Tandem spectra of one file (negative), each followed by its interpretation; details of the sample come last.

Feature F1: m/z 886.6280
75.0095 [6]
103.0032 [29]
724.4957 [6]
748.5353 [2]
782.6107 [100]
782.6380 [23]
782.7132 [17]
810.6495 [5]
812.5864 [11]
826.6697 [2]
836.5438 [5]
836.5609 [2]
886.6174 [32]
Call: By mass alone: 103.0032 C3H3O4-, 75.0095 C2H3O3-. No confident formula. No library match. Eluted at 102 s. Energy setting: 30.

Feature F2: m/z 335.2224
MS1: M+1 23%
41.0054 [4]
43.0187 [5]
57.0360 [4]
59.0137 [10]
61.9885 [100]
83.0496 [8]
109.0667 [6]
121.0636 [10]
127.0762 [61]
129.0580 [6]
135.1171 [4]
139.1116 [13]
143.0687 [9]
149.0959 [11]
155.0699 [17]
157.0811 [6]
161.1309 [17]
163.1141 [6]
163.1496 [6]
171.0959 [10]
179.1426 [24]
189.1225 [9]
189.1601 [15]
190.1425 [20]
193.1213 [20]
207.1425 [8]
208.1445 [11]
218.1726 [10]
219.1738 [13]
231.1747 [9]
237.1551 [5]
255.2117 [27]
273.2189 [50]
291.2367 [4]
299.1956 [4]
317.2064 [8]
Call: The ion is C20H31O4-. Some main peaks are unassigned, so the spectrum may be mixed. Eluted at 101 s. Energy setting: 30.

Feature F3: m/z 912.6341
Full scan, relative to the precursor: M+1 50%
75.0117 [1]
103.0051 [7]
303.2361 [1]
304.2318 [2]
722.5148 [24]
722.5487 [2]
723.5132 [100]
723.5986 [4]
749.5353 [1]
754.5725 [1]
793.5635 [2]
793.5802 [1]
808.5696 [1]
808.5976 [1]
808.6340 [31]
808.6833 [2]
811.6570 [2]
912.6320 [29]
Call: Ion formula probably C50H91NO11P-. This ion alone may not settle the call. Eluted at 104 s. Energy setting: 30.
Assigned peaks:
  103.0051 = C3H3O4-
  723.5132 = C38H76O10P-
  912.6320 = C50H91NO11P- precursor

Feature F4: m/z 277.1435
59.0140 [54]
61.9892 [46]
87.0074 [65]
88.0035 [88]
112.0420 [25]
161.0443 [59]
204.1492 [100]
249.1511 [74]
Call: Ion formula probably C16H21O4-. The spectrum may be mixed. Eluted at 102 s. Energy setting: 30.

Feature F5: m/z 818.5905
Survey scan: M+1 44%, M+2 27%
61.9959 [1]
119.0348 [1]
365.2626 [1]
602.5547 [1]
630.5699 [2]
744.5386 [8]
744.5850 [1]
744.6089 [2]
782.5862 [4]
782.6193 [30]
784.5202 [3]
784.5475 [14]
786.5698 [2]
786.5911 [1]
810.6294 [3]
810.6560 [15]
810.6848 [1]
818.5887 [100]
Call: Probably HexCer 39:2;O3, C45H85NO9, as [M+Cl]-. This ion alone may not settle the call. Eluted at 102 s. Energy setting: 30.
Assigned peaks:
  365.2626 = C23H38ClO-
  782.6193 = C45H84NO9-
  784.5475 = C44H79ClNO8-
  786.5698 = C44H81ClNO8-
  818.5887 = C45H85ClNO9- precursor

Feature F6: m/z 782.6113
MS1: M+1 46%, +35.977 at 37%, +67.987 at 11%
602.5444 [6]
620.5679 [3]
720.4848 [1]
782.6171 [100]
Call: Probably HexCer 39:2;O3, C45H85NO9, as [M-H]-. Eluted at 103 s. Energy setting: 30.

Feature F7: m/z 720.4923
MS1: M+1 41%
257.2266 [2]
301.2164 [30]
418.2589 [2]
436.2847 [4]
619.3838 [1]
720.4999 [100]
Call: Tentatively the lipid PE O-36:6 (C41H72NO7P, [M-H]-). Eluted at 102 s. Energy setting: 30.
Assigned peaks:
  257.2266 = C19H29-
  301.2164 = C20H29O2-
  436.2847 = C21H43NO6P-
  720.4999 = C41H71NO7P- precursor

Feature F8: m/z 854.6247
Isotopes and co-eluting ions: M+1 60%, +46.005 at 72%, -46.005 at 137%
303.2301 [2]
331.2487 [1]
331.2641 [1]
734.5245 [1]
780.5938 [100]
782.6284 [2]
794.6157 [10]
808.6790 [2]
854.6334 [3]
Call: Ion formula probably C48H89NO9P-. Likely class: Glycerophospholipids. Eluted at 102 s. Energy setting: 30.

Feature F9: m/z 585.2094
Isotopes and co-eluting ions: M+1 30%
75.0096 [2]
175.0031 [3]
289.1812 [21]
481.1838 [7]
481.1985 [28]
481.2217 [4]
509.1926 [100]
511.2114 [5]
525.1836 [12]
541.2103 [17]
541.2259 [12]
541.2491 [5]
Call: Candidate ion formulas, none certain: C22H37N2O16- 0.16. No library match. Eluted at 102 s. Energy setting: 30.

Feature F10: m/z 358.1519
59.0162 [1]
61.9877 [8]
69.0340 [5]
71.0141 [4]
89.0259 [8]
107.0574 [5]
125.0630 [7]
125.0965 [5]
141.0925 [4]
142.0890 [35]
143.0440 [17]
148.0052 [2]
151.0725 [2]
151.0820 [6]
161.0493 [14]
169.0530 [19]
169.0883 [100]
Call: Reads as metal adduct ion. Eluted at 103 s. Energy setting: 30.

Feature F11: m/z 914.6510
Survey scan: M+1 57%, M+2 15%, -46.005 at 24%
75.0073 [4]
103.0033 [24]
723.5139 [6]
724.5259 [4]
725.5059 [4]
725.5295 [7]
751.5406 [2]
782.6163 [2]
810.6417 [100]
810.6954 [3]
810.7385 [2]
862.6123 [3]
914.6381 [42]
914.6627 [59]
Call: Ion formula probably C50H93NO11P-. This ion alone may not settle the call. Eluted at 102 s. Energy setting: 30.

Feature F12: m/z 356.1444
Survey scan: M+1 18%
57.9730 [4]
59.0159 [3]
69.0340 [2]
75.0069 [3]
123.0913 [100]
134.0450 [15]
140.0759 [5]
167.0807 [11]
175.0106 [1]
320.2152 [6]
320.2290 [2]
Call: Candidate ion formulas, none certain: C15H22N3O7- 0.14. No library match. Eluted at 104 s. Energy setting: 30.

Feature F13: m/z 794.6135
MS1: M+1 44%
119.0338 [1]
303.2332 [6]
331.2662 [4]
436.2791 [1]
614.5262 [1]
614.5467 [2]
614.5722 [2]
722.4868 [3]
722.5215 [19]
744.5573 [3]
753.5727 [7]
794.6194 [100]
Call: Tentatively the lipid HexCer 40:3;O3 (C46H85NO9, [M-H]-). Eluted at 102 s. Energy setting: 30.
Assigned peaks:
  119.0338 = C4H7O4-
  303.2332 = C20H31O2-
  331.2662 = C22H35O2-
  614.5262 = C43H68NO-
  614.5467 = C40H72NO3-
  614.5722 = C37H76NO5-
  722.5215 = C41H72NO9-
  794.6194 = C46H84NO9- precursor

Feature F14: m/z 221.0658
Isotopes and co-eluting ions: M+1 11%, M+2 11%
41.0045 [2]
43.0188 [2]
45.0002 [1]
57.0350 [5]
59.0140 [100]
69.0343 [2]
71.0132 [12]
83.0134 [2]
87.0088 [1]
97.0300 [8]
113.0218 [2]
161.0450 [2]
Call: Ion C8H13O7-, likely [M+CH3COO]- of C6H10O5; structure open. This ion alone may not settle the call. Eluted at 104 s. Energy setting: 30.
Assigned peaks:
  57.0350 = C3H5O-
  59.0140 = C2H3O2-
  71.0132 = C3H3O2-
  97.0300 = C5H5O2-

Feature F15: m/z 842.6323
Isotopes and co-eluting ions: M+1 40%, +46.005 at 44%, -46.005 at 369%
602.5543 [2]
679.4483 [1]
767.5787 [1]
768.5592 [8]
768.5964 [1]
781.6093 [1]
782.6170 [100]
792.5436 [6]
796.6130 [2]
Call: Ion formula probably C47H88NO11-. Eluted at 101 s. Energy setting: 30.
Assigned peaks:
  768.5592 = C43H78NO10-
  782.6170 = C45H84NO9-

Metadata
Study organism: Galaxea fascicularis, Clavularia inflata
Acquired on: ABI Sciex 6600 TripleTOF
Treatment: control (27 °C)
Time: 72 h
Material: whole coral holobiont
Method: HILIC, negative mode
This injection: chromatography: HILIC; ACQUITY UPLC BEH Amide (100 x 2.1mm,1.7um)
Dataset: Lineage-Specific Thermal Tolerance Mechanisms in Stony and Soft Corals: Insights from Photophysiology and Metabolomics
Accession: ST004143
